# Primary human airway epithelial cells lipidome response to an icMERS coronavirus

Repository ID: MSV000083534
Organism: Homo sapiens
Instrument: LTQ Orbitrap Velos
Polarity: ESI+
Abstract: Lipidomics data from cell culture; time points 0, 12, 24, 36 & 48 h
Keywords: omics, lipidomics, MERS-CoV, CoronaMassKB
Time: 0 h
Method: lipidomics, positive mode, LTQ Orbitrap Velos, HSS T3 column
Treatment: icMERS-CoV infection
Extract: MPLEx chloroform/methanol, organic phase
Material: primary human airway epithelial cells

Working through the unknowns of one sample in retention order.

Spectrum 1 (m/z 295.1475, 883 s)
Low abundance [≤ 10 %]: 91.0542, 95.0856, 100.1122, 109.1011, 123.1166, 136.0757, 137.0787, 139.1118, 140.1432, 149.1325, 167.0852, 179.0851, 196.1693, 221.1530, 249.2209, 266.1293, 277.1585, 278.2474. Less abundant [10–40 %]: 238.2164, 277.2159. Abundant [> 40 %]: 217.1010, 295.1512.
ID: Mass differences fit C6H6 to 217.1010. By mass alone: 140.1432 C9H18N+, 136.0757 C8H10NO+, 109.1011 C8H13+, 100.1122 C6H14N+, 91.0542 C7H7+. Ranked ion formulas (unconfirmed): C23H19+ (45% of fragment height); C15H23N2O2S+ (71% of fragment height). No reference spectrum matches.

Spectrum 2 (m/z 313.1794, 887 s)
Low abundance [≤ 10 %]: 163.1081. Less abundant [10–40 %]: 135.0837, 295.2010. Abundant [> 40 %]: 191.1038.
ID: Ion formula C20H25O3+; adduct and structure open. This scan alone may not settle the call. Some main peaks are unassigned, so the spectrum may be mixed.

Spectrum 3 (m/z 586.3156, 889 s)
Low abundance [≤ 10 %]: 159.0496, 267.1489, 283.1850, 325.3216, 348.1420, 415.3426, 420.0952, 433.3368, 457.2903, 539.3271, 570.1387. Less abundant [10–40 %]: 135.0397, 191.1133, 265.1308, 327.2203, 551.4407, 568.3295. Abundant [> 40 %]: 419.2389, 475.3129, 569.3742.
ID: Ion formula C36H44NO6+; adduct and structure open. This scan alone may not settle the call. Some main peaks are unassigned, so the spectrum may be mixed.

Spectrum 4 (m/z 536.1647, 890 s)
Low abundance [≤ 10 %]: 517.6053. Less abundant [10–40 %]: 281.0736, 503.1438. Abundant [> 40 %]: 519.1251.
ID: Reads as siloxane background ion. This scan alone may not settle the call. Confidence 0.93.

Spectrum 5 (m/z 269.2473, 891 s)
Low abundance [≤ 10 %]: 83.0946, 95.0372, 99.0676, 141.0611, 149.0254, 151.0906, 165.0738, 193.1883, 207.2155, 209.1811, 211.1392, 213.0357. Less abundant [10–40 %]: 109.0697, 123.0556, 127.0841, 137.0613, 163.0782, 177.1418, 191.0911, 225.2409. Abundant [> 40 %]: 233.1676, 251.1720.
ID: Ion formula C17H33O2+; adduct and structure open. This scan alone may not settle the call. Some main peaks are unassigned, so the spectrum may be mixed.

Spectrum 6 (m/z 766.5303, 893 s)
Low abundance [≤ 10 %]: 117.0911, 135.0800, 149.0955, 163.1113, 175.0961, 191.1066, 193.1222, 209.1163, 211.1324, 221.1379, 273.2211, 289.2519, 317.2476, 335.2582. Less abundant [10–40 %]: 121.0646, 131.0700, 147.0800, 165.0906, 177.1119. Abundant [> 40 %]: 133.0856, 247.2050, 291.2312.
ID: [M+NH4]+ of C39H72O13; a weak lead is CCCCCCCCCc1ccc(OCCOCCOCCOCCOCCOCCOCCOCCOCCOCCOCCOCCO)cc1 or something close to it. Confidence 0.53.
Assigned peaks: 291.2312 C19H31O2+; 289.2519 C20H33O+; 273.2211 C19H29O+; 247.2050 C17H27O+; 209.1163 C12H17O3+; 191.1066 C12H15O2+; 177.1119 C8H17O4+; 175.0961 C8H15O4+; 165.0906 C10H13O2+; 163.1113 C11H15O+; 149.0955 C10H13O+; 147.0800 C10H11O+; 133.0856 C6H13O3+; 131.0700 C6H11O3+; 121.0646 C8H9O+
Ranked candidates for C39H72O13 [M+NH4]+: CCCCCCCCCc1ccc(OCCOCCOCCOCCOCCOCCOCCOCCOCCOCCOCCOCCO)cc1: 0.20; CCC(C)CCC(CC)c1ccc(OCCOCCOCCOCCOCCOCCOCCOCCOCCOCCOCCOCCO)cc1: 0.04; CCCCCCC(C)(C)c1ccc(OCCOCCOCCOCCOCCOCCOCCOCCOCCOCCOCCOCCO)cc1: 0.03; other: 0.73

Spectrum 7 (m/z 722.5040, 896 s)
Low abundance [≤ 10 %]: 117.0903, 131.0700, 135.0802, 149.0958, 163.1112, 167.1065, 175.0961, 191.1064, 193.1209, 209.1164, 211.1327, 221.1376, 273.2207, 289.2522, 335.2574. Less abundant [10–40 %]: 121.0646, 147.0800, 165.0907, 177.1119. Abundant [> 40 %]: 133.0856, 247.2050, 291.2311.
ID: [M+NH4]+ of C37H68O12; a weak lead is CCCCCCCCCc1ccc(OCCOCCOCCOCCOCCOCCOCCOCCOCCOCCOCCO)cc1 or something close to it. Confidence 0.53.
Assigned peaks: 291.2311 C19H31O2+; 273.2207 C19H29O+; 247.2050 C17H27O+; 209.1164 C12H17O3+; 191.1064 C12H15O2+; 177.1119 C8H17O4+; 175.0961 C8H15O4+; 165.0907 C10H13O2+; 163.1112 C11H15O+; 149.0958 C10H13O+; 147.0800 C10H11O+; 133.0856 C6H13O3+; 131.0700 C6H11O3+; 121.0646 C8H9O+
Ranked candidates for C37H68O12 [M+NH4]+: CCCCCCCCCc1ccc(OCCOCCOCCOCCOCCOCCOCCOCCOCCOCCOCCO)cc1: 0.22; CCCCCCC(C)(C)c1ccc(OCCOCCOCCOCCOCCOCCOCCOCCOCCOCCOCCO)cc1: 0.05; CCC(C)CCC(CC)c1ccc(OCCOCCOCCOCCOCCOCCOCCOCCOCCOCCOCCO)cc1: 0.05; CCCCCC(C)(CC)c1ccc(OCCOCCOCCOCCOCCOCCOCCOCCOCCOCCOCCO)cc1: 0.04; other: 0.64

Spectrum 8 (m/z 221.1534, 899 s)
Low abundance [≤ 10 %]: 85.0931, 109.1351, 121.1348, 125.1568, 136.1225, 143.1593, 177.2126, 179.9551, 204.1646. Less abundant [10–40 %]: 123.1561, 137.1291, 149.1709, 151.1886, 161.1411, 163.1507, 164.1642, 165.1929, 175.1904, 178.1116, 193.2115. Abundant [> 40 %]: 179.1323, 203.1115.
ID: Ion formula C14H21O2+; adduct and structure open. This scan alone may not settle the call. Some main peaks are unassigned, so the spectrum may be mixed.

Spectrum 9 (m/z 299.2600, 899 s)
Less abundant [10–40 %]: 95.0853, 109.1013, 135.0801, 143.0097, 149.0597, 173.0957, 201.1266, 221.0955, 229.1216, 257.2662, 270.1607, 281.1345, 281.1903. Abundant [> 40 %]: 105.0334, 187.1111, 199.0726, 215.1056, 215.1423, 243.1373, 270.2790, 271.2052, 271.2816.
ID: By mass alone: 109.1013 C8H13+, 95.0853 C7H11+. No formula scored well. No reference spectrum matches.

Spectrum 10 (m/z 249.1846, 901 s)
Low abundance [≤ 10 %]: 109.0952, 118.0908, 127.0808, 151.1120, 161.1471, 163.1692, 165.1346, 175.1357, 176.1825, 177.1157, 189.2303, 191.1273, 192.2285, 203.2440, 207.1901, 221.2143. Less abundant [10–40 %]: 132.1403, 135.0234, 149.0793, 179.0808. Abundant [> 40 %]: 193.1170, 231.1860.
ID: Ion formula C16H25O2+; adduct and structure open. This scan alone may not settle the call. Some main peaks are unassigned, so the spectrum may be mixed.

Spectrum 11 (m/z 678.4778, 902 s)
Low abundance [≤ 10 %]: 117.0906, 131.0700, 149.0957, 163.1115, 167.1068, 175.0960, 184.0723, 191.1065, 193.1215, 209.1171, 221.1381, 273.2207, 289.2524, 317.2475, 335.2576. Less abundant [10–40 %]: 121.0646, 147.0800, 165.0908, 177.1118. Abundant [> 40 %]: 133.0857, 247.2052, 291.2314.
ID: [M+NH4]+ of C35H64O11; a weak lead is CCCCCCCCCc1ccc(OCCOCCOCCOCCOCCOCCOCCOCCOCCOCCO)cc1 or something close to it. Class: Phenol ethers. Confidence 0.53.
Assigned peaks: 291.2314 C19H31O2+; 273.2207 C19H29O+; 247.2052 C17H27O+; 209.1171 C12H17O3+; 191.1065 C12H15O2+; 177.1118 C8H17O4+; 175.0960 C8H15O4+; 165.0908 C10H13O2+; 149.0957 C10H13O+; 147.0800 C10H11O+; 133.0857 C6H13O3+; 131.0700 C6H11O3+; 121.0646 C8H9O+
Ranked candidates for C35H64O11 [M+NH4]+: CCCCCCCCCc1ccc(OCCOCCOCCOCCOCCOCCOCCOCCOCCOCCO)cc1: 0.18; CC(C)CC(C)CC(C)c1ccc(OCCOCCOCCOCCOCCOCCOCCOCCOCCOCCO)cc1: 0.06; CCC(C)CCC(CC)c1ccc(OCCOCCOCCOCCOCCOCCOCCOCCOCCOCCO)cc1: 0.06; CCCCCCC(C)(C)c1ccc(OCCOCCOCCOCCOCCOCCOCCOCCOCCOCCO)cc1: 0.04; CC(C)CCCCCCc1ccc(OCCOCCOCCOCCOCCOCCOCCOCCOCCOCCO)cc1: 0.03; other: 0.63

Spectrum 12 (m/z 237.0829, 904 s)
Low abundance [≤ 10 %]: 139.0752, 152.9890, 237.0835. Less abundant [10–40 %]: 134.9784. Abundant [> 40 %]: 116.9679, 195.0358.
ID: Reads as calcium adduct ion (CaC8H21O3S+). Confidence 0.93.

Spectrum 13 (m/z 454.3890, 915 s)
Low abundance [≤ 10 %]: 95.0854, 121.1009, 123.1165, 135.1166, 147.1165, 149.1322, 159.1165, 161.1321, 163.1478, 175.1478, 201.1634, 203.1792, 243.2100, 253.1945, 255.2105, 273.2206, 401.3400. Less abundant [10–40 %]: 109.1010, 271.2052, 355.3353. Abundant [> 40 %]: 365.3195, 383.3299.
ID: [M+NH4]+ of C27H48O4; a weak lead is 5beta-cholestane-3alpha,7alpha,12alpha,26-tetrol, CC(CO)CCCC(C)C1CCC2C3C(O)CC4CC(O)CCC4(C)C3CC(O)C12C or something close to it. This scan alone may not settle the call. Confidence 0.67.
Assigned peaks: 401.3400 C27H45O2+ (2 H2O + NH3 lost); 383.3299 C27H43O+ (H9NO3 lost); 365.3195 C27H41+ (H11NO4 lost); 355.3353 C26H43+ (CH9NO4 lost); 243.2100 C18H27+; 203.1792 C15H23+; 201.1634 C15H21+; 175.1478 C13H19+; 163.1478 C12H19+; 161.1321 C12H17+; 159.1165 C12H15+; 149.1322 C11H17+; 147.1165 C11H15+; 135.1166 C10H15+; 123.1165 C9H15+; 121.1009 C9H13+; 109.1010 C8H13+; 95.0854 C7H11+
Ranked candidates for C27H48O4 [M+NH4]+: 5beta-cholestane-3alpha,7alpha,12alpha,26-tetrol, CC(CO)CCCC(C)C1CCC2C3C(O)CC4CC(O)CCC4(C)C3CC(O)C12C: 0.28; Cholestane-3,7,12,25-tetrol, CC(CCCC(C)(C)O)C1CCC2C3C(O)CC4CC(O)CCC4(C)C3CC(O)C12C: 0.03; other: 0.69

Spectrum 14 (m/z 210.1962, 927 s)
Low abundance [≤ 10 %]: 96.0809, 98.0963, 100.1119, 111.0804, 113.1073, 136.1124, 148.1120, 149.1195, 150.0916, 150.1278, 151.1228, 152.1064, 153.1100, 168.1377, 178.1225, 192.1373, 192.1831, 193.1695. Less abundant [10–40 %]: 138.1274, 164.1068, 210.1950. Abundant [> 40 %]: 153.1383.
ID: Likely formula C12H23N3 ([M+H]+, ion C12H24N3+). Confidence 0.83.
Assigned peaks: 210.1950 C12H24N3+ (precursor); 193.1695 C12H21N2+ (NH3 lost); 153.1383 C9H17N2+ (C3H7N lost); 151.1228 C9H15N2+ (C3H9N lost); 150.1278 C10H16N+ (C2H8N2 lost); 138.1274 C9H16N+ (C3H8N2 lost); 98.0963 C6H12N+

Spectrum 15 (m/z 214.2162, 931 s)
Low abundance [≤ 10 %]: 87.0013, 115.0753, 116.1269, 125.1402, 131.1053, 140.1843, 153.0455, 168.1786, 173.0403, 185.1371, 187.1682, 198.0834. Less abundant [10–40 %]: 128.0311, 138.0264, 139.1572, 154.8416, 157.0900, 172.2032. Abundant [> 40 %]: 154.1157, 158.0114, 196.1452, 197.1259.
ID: Ion formula probably C13H28NO+. Some main peaks are unassigned, so the spectrum may be mixed.

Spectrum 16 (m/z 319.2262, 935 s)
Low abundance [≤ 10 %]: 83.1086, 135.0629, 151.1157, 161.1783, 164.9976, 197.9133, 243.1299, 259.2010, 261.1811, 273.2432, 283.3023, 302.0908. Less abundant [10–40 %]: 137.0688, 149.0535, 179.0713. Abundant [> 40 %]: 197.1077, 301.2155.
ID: Ion formula probably C20H31O3+. Some main peaks are unassigned, so the spectrum may be mixed.

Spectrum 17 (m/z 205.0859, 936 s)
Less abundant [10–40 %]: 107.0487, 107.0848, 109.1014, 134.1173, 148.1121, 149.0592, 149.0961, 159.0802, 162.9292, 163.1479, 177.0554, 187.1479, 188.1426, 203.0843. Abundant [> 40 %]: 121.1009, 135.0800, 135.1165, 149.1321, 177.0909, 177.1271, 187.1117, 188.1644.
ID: Ion formula C12H13O3+; adduct and structure open.

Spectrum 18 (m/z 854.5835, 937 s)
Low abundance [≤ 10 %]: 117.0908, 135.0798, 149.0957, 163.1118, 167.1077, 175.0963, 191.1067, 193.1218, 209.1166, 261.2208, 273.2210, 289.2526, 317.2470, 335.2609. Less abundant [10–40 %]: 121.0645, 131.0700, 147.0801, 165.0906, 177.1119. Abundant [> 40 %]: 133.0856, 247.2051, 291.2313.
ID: [M+NH4]+ of C43H80O15; a weak lead is CCCCCCCCCc1ccc(OCCOCCOCCOCCOCCOCCOCCOCCOCCOCCOCCOCCOCCOCCO)cc1 or something close to it. Confidence 0.52.
Assigned peaks: 291.2313 C19H31O2+; 289.2526 C20H33O+; 273.2210 C19H29O+; 247.2051 C17H27O+; 209.1166 C12H17O3+; 193.1218 C12H17O2+; 191.1067 C12H15O2+; 177.1119 C8H17O4+; 175.0963 C8H15O4+; 165.0906 C10H13O2+; 163.1118 C11H15O+; 149.0957 C10H13O+; 147.0801 C10H11O+; 133.0856 C6H13O3+; 131.0700 C6H11O3+; 121.0645 C8H9O+; 117.0908 C6H13O2+
Ranked candidates for C43H80O15 [M+NH4]+: CCCCCCCCCc1ccc(OCCOCCOCCOCCOCCOCCOCCOCCOCCOCCOCCOCCOCCOCCO)cc1: 0.20; CCC(C)CCC(CC)c1ccc(OCCOCCOCCOCCOCCOCCOCCOCCOCCOCCOCCOCCOCCOCCO)cc1: 0.04; CCCCCCC(C)(C)c1ccc(OCCOCCOCCOCCOCCOCCOCCOCCOCCOCCOCCOCCOCCOCCO)cc1: 0.03; other: 0.73

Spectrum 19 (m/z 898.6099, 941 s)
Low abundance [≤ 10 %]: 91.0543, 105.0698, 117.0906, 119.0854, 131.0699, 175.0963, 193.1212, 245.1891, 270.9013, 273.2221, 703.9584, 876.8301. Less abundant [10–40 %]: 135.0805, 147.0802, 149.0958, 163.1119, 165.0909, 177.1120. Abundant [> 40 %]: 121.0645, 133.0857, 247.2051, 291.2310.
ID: [M+NH4]+ of C45H84O16; a weak lead is CCCCCCCCCc1ccc(OCCOCCOCCOCCOCCOCCOCCOCCOCCOCCOCCOCCOCCOCCOCCO)cc1 or something close to it. Confidence 0.51.
Assigned peaks: 291.2310 C19H31O2+; 247.2051 C17H27O+; 193.1212 C12H17O2+; 177.1120 C8H17O4+; 165.0909 C10H13O2+; 163.1119 C11H15O+; 149.0958 C10H13O+; 147.0802 C10H11O+; 135.0805 C9H11O+; 133.0857 C6H13O3+; 131.0699 C6H11O3+; 121.0645 C8H9O+; 119.0854 C9H11+; 117.0906 C6H13O2+; 105.0698 C8H9+; 91.0543 C7H7+
Ranked candidates for C45H84O16 [M+NH4]+: CCCCCCCCCc1ccc(OCCOCCOCCOCCOCCOCCOCCOCCOCCOCCOCCOCCOCCOCCOCCO)cc1: 0.17; CCCCCC(C)(CC)c1ccc(OCCOCCOCCOCCOCCOCCOCCOCCOCCOCCOCCOCCOCCOCCOCCO)cc1: 0.04; other: 0.79

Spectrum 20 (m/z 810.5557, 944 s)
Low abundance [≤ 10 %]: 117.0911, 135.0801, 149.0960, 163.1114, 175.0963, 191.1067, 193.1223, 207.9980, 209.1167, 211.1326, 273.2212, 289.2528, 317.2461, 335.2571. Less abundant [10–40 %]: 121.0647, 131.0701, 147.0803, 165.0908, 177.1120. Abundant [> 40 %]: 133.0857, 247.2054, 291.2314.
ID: [M+NH4]+ of C41H76O14; a weak lead is CCCCCCCCCc1ccc(OCCOCCOCCOCCOCCOCCOCCOCCOCCOCCOCCOCCOCCO)cc1 or something close to it. Class: Phenol ethers. Confidence 0.53.
Assigned peaks: 291.2314 C19H31O2+; 273.2212 C19H29O+; 247.2054 C17H27O+; 209.1167 C12H17O3+; 193.1223 C12H17O2+; 191.1067 C12H15O2+; 177.1120 C8H17O4+; 175.0963 C8H15O4+; 165.0908 C10H13O2+; 163.1114 C11H15O+; 149.0960 C10H13O+; 147.0803 C10H11O+; 133.0857 C6H13O3+; 131.0701 C6H11O3+; 121.0647 C8H9O+
Ranked candidates for C41H76O14 [M+NH4]+: CCCCCCCCCc1ccc(OCCOCCOCCOCCOCCOCCOCCOCCOCCOCCOCCOCCOCCO)cc1: 0.38; CCC(C)CCC(CC)c1ccc(OCCOCCOCCOCCOCCOCCOCCOCCOCCOCCOCCOCCOCCO)cc1: 0.06; CCCCCCC(C)(C)c1ccc(OCCOCCOCCOCCOCCOCCOCCOCCOCCOCCOCCOCCOCCO)cc1: 0.05; CCCCCC(C)(CC)c1ccc(OCCOCCOCCOCCOCCOCCOCCOCCOCCOCCOCCOCCOCCO)cc1: 0.04; other: 0.47

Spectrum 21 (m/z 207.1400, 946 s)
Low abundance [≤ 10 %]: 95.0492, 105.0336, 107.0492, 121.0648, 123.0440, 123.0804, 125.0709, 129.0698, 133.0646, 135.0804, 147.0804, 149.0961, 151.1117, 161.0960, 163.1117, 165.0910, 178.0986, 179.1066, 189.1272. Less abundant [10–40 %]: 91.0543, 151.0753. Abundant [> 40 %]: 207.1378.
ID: Likely formula C13H18O2 ([M+H]+, ion C13H19O2+). Confidence 0.78.
Assigned peaks: 207.1378 C13H19O2+ (precursor); 189.1272 C13H17O+ (H2O lost); 179.1066 C11H15O2+ (C2H4 lost); 165.0910 C10H13O2+ (C3H6 lost); 163.1117 C11H15O+ (C2H4O lost); 161.0960 C11H13O+ (C2H6O lost); 151.1117 C10H15O+ (C3H4O lost); 151.0753 C9H11O2+ (C4H8 lost); 149.0961 C10H13O+ (C3H6O lost); 147.0804 C10H11O+ (C3H8O lost); 135.0804 C9H11O+ (C4H8O lost); 133.0646 C9H9O+ (C4H10O lost); 129.0698 C10H9+ (C3H10O2 lost); 123.0804 C8H11O+ (C5H8O lost); 123.0440 C7H7O2+ (C6H12 lost); 121.0648 C8H9O+ (C5H10O lost); 107.0492 C7H7O+; 95.0492 C6H7O+; 91.0543 C7H7+

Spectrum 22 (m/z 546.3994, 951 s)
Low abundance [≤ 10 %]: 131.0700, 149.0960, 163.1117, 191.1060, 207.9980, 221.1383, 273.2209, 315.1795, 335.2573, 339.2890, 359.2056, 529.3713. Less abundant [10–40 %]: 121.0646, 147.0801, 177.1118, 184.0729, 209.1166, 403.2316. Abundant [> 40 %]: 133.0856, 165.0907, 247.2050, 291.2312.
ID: [M+NH4]+ of C29H52O8; a weak lead is CCCCCCCCCc1ccc(OCCOCCOCCOCCOCCOCCOCCO)cc1 or something close to it. Confidence 0.51.
Assigned peaks: 529.3713 C29H53O8+ (NH3 lost); 403.2316 C20H35O8+; 359.2056 C18H31O7+; 315.1795 C16H27O6+; 291.2312 C19H31O2+; 273.2209 C19H29O+; 247.2050 C17H27O+; 209.1166 C12H17O3+; 191.1060 C12H15O2+; 184.0729 C9H12O4+•; 165.0907 C10H13O2+; 149.0960 C10H13O+; 147.0801 C10H11O+; 131.0700 C6H11O3+; 121.0646 C8H9O+
Ranked candidates for C29H52O8 [M+NH4]+: CCCCCCCCCc1ccc(OCCOCCOCCOCCOCCOCCOCCO)cc1: 0.11; CCCCCCC(C)(C)c1ccc(OCCOCCOCCOCCOCCOCCOCCO)cc1: 0.11; other: 0.78
